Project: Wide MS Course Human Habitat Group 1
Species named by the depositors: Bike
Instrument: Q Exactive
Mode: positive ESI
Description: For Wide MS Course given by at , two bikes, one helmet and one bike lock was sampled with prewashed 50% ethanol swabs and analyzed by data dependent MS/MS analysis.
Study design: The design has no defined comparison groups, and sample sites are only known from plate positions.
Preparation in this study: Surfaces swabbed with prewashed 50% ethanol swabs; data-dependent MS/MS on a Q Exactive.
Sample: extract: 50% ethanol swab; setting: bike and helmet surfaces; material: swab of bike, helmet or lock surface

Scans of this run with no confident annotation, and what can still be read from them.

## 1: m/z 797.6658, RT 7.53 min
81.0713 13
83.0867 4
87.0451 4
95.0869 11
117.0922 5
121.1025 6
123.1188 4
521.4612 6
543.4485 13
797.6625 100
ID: Tentative composition C51H89O6+.

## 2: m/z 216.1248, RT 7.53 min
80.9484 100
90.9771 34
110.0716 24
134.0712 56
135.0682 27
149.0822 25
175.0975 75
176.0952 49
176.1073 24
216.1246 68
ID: Tentative composition C11H14N5+. The call may need more than this one scan.

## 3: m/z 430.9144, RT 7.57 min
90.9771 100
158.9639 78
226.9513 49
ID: Probably not a sample metabolite as such: salt cluster ion, C6H6O12Na7+.

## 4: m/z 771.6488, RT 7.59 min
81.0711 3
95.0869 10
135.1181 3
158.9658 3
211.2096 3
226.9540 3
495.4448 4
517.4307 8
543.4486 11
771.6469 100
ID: Tentative composition C49H87O6+.

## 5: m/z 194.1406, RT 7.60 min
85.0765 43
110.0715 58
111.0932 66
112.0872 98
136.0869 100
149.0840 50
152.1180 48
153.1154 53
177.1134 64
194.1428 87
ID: Mass differences fit NH3 to 177.1134, C2H7N to 149.0840. By mass alone: 152.1180 C8H14N3+, 136.0869 C7H10N3+, 112.0872 C5H10N3+, 110.0715 C5H8N3+, 85.0765 C4H9N2+. Commonly read as 110.0715 (histidine immonium), though other structures fit.

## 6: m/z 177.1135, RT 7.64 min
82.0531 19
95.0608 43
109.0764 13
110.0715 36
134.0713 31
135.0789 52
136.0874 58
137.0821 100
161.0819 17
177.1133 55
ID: Ion formula C9H13N4+; adduct and structure open. A better scan would help confirm this.
Peak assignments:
  m/z 95.0608 C5H7N2+ (loss of C4H6N2)
  m/z 109.0764 C6H9N2+ (loss of C3H4N2)
  m/z 110.0715 C5H8N3+ (loss of C4H5N)
  m/z 134.0713 C7H8N3+ (loss of C2H5N)
  m/z 136.0874 C7H10N3+ (loss of C2H3N)
  m/z 137.0821 C6H9N4+ (loss of C3H4)
  m/z 161.0819 C8H9N4+ (loss of CH4)
  m/z 177.1133 precursor

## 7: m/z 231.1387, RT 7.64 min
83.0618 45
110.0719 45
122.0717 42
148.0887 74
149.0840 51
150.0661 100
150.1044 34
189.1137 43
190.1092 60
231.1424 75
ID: No annotation.

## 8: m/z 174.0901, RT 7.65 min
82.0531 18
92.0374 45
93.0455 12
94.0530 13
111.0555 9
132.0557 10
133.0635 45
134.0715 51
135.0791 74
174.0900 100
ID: By mass alone: 134.0715 C7H8N3+, 132.0557 C7H6N3+.
